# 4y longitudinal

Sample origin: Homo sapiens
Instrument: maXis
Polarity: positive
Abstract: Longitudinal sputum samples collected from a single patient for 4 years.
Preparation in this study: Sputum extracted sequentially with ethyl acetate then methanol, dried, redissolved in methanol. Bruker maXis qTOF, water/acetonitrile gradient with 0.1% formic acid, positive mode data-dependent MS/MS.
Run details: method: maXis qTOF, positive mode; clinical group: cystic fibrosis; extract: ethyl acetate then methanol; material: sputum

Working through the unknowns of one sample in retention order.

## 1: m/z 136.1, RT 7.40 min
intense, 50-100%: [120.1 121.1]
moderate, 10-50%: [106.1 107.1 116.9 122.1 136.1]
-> Composition C9H14N+; not identified further.

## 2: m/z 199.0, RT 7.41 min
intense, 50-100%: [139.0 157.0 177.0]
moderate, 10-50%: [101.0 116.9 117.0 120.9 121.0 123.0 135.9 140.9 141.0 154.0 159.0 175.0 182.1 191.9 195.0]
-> Reads as inorganic or metal-containing ion. Confidence 0.65.

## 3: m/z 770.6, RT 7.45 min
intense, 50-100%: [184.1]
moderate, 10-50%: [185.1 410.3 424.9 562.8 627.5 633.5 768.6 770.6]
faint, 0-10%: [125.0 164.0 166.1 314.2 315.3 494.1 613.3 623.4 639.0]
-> Likely the lipid PC O-36:3 (C44H84NO7P, [M+H]+). Confidence 0.74.

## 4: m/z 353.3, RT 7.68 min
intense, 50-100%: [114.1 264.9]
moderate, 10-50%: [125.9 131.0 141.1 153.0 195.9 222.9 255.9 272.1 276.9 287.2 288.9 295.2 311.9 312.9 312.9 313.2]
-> Tentative composition C19H38NaO4+. Another ion of the same compound would help confirm this.

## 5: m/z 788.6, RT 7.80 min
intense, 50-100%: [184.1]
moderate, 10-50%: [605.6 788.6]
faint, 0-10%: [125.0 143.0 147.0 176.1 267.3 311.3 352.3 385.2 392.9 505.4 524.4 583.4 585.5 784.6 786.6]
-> Ion C44H87NO8P+, likely [M+H]+ of C44H86NO8P; structure open. Class: Glycerophospholipids. Confidence 0.79.

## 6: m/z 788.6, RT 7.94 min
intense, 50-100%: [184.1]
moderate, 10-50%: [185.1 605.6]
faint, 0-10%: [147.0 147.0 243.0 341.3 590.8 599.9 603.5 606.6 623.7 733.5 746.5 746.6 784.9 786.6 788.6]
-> Ion C44H87NO8P+, likely [M+H]+ of C44H86NO8P; structure open. Class: Glycerophospholipids. Confidence 0.90.

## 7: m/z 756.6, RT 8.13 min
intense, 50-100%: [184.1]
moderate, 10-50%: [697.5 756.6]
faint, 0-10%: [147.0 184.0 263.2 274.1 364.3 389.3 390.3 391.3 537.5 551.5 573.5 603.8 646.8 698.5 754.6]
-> Tentative composition C42H79NO8P+. Confidence 0.68.

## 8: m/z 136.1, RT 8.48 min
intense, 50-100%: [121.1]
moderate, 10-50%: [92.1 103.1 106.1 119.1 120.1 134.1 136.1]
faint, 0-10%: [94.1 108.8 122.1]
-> Composition C9H14N+; not identified further.

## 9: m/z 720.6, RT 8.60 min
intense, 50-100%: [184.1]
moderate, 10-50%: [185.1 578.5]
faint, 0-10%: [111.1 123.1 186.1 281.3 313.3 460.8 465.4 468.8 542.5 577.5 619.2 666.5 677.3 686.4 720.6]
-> Composition C40H83NO7P+; not identified further.

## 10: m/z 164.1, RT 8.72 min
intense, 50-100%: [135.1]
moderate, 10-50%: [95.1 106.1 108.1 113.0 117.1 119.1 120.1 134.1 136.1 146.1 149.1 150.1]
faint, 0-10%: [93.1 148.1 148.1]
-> Tentative composition C11H18N+.

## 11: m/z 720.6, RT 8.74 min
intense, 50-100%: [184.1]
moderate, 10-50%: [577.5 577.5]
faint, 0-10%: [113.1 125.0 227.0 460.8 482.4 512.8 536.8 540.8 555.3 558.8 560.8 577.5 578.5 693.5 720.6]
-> Likely the lipid PC O-32:0 (C40H82NO7P, [M+H]+). Confidence 0.74.

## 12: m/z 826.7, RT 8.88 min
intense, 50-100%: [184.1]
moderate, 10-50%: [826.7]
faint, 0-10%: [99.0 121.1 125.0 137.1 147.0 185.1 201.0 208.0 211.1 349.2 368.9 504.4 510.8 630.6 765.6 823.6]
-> Tentatively the lipid PC O-40:3 (C48H92NO7P, [M+H]+). Confidence 0.57.

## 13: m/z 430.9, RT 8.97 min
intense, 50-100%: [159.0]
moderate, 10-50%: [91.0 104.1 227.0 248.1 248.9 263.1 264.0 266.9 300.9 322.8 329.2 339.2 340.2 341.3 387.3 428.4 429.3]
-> Reads as inorganic or metal-containing ion. A better scan would help confirm this. Confidence 0.77.

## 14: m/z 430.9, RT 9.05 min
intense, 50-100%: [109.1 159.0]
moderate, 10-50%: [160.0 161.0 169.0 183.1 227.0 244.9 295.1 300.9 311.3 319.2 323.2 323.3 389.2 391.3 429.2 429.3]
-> Reads as inorganic or metal-containing ion. A better scan would help confirm this. Confidence 0.74.

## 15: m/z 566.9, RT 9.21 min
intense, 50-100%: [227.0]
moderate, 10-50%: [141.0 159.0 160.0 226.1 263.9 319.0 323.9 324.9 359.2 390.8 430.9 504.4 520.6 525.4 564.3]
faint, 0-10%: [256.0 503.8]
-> Reads as inorganic or metal-containing ion. Confidence 0.65.
